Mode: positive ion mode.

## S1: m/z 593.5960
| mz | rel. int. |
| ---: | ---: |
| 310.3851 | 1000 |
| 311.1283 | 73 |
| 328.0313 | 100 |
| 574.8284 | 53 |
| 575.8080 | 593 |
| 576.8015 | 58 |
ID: Composition C38H77N2O2+; not identified further. This scan alone may not settle the call. Some main peaks are unassigned, so the spectrum may be mixed. Retention time: 3797 s.

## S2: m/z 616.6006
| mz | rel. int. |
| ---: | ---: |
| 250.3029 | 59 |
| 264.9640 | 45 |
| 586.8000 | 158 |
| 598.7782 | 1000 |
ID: Composition C41H78NO2+; not identified further. This scan alone may not settle the call. Some main peaks are unassigned, so the spectrum may be mixed. Retention time: 3799 s.

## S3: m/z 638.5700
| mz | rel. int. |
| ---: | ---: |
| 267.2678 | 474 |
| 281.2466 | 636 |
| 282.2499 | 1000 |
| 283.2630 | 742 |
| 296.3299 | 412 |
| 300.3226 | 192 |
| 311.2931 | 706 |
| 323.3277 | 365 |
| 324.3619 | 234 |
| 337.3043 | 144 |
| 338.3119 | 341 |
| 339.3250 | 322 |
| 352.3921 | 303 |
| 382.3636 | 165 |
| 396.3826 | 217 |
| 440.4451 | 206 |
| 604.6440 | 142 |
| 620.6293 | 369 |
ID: Ion formula probably C39H76NO5+. Estimated probability 0.61. Retention time: 3800 s.
Peaks:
- 267.2678 C18H35O+
- 281.2466 C18H33O2+
- 283.2630 C18H35O2+
- 296.3299 C20H42N+
- 311.2931 C20H39O2+
- 324.3619 C22H46N+
- 339.3250 C22H43O2+
- 352.3921 C24H50N+
- 396.3826 C25H50NO2+
- 440.4451 C28H58NO2+

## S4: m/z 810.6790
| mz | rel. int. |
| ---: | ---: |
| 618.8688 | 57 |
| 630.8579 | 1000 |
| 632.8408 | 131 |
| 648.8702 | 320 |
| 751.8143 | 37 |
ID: Composition C48H92NO8+; not identified further. This scan alone may not settle the call. Some main peaks are unassigned, so the spectrum may be mixed. Retention time: 3802 s.

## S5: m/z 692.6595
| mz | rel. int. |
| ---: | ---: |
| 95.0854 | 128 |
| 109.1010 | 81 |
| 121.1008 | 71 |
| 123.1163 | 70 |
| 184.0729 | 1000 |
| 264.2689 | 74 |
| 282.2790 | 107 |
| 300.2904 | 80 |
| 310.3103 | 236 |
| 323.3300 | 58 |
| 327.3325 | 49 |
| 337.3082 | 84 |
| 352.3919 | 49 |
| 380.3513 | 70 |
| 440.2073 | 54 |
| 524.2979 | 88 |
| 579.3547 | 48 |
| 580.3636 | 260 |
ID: Reads as inorganic or metal-containing ion. This scan alone may not settle the call. Estimated probability 0.78. Retention time: 3803 s.

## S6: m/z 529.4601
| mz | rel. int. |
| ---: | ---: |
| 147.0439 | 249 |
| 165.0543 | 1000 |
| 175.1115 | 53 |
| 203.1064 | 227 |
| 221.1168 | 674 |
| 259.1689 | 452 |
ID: [M+H]+ of C35H60O3; a weak lead is CCCCCCCCCCCCCCCCCCOC(=O)C=Cc1cc(C(C)(C)C)c(O)c(C(C)(C)C)c1 or something close to it. Estimated probability 0.70. Retention time: 3821 s.
Peaks:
- 147.0439 C9H7O2+
- 165.0543 C9H9O3+
- 175.1115 C12H15O+
- 203.1064 C13H15O2+
- 221.1168 C13H17O3+
- 259.1689 C17H23O2+
Possible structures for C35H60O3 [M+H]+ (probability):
- CCCCCCCCCCCCCCCCCCOC(=O)C=Cc1cc(C(C)(C)C)c(O)c(C(C)(C)C)c1, p=0.70
- other, p=0.30

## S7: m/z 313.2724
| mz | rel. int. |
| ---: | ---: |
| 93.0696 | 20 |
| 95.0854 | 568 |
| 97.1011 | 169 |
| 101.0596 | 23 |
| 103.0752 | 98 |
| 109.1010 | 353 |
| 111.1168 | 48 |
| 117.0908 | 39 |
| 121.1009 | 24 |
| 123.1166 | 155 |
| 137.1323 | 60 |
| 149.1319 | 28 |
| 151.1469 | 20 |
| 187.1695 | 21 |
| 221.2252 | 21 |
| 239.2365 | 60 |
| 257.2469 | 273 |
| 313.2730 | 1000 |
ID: Probably MG 16:0, C19H38O4, as [M+H-H2O]+. Estimated probability 0.73. Retention time: 3826 s.
Peaks:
- 95.0854 C7H11+
- 97.1011 C7H13+
- 101.0596 C5H9O2+
- 103.0752 C5H11O2+
- 109.1010 C8H13+
- 111.1168 C8H15+
- 117.0908 C6H13O2+
- 121.1009 C9H13+
- 123.1166 C9H15+
- 137.1323 C10H17+
- 149.1319 C11H17+
- 239.2365 C16H31O+
- 257.2469 C16H33O2+
- 313.2730 C19H37O3+ precursor

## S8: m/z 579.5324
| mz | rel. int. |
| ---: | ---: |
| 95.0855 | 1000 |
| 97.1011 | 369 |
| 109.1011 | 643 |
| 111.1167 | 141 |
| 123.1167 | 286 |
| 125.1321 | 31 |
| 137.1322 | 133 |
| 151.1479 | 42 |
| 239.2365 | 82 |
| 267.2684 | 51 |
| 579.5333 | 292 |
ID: Ion formula probably C37H71O4+. Retention time: 3829 s.
Peaks:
- 95.0855 C7H11+
- 97.1011 C7H13+
- 109.1011 C8H13+
- 111.1167 C8H15+
- 123.1167 C9H15+
- 137.1322 C10H17+
- 151.1479 C11H19+
- 239.2365 C16H31O+
- 267.2684 C18H35O+
- 579.5333 C37H71O4+ precursor

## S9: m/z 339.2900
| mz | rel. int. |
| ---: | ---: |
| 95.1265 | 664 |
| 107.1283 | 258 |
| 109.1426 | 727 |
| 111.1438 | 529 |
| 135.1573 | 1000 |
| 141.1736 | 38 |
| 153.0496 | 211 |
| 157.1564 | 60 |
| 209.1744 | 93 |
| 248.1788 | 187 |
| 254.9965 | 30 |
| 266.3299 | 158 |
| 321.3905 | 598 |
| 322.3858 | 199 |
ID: Composition C21H39O3+; not identified further. This scan alone may not settle the call. Some main peaks are unassigned, so the spectrum may be mixed. Retention time: 3831 s.

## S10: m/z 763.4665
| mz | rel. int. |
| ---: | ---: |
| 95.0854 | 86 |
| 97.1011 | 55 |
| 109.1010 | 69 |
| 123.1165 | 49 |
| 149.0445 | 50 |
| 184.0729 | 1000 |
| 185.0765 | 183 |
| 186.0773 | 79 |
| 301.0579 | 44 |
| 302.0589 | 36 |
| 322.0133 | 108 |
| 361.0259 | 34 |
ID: Fragments with one fitting formula: 109.1010 C8H13+, 97.1011 C7H13+, 95.0854 C7H11+. Retention time: 3834 s.

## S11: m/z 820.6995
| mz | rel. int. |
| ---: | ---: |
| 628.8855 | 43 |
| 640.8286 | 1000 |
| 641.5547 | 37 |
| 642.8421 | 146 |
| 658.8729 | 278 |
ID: Composition C50H94NO7+; not identified further. This scan alone may not settle the call. Some main peaks are unassigned, so the spectrum may be mixed. Retention time: 3835 s.

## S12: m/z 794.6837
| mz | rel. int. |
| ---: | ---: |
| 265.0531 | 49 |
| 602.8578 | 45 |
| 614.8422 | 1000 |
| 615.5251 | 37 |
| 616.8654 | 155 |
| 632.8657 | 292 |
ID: Composition C48H92NO7+; not identified further. This scan alone may not settle the call. Some main peaks are unassigned, so the spectrum may be mixed. Retention time: 3840 s.

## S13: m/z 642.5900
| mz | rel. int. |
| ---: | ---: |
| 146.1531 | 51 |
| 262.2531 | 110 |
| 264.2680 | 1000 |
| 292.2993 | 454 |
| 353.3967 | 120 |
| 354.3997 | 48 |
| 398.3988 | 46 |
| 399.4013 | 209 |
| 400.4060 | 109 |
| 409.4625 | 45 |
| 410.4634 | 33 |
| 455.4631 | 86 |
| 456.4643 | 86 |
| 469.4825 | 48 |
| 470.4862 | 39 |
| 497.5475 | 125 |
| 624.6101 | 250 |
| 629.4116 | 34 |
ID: Fragments with one fitting formula: 146.1531 C8H20NO+. Ranked ion formulas (unconfirmed): C41H76N3O2+ (score 0.14, explains 63%). Retention time: 3845 s.

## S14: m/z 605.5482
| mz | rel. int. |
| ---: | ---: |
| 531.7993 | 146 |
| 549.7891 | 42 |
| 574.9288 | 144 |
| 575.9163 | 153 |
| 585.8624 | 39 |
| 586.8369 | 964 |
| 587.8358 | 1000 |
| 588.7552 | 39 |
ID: Reads as inorganic or metal-containing ion. Estimated probability 0.80. Retention time: 3852 s.

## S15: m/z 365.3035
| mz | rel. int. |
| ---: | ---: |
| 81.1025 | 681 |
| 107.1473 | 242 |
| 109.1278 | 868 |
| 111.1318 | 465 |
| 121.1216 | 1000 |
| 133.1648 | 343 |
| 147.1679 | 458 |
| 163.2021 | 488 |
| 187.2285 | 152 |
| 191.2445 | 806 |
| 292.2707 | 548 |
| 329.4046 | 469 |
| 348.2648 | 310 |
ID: Composition C23H41O3+; not identified further. This scan alone may not settle the call. Some main peaks are unassigned, so the spectrum may be mixed. Retention time: 3867 s.

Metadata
Source: Homo sapiens
Instrument: LTQ Orbitrap Velos
Study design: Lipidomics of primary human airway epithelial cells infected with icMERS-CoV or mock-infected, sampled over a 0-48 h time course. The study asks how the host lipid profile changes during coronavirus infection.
Run details: treatment: icMERS-CoV infection; method: lipidomics LC-MS/MS positive mode, HSS T3 column, LTQ Orbitrap Velos; material: primary human airway epithelial cells; time: 12 h
Title: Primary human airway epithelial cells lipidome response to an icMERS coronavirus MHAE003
